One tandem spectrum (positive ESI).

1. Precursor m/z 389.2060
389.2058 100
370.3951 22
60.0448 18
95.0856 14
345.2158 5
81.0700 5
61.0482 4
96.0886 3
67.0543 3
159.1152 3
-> Losses from the precursor: CO2 to 345.2158. By mass alone: 95.0856 C7H11+, 81.0700 C6H9+, 67.0543 C5H7+, 60.0448 C2H6NO+. It comes off at 8.2 min.

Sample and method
Organism or sample type: Homo sapiens
Mass spectrometer: Q Exactive
Extract: ethanol-water (9:1)
Treatment: sleep restriction/sleep loss
Method: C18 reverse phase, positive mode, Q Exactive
Time: visit 2
Material: stool
Dataset: ONR Primary - Stool
Accession: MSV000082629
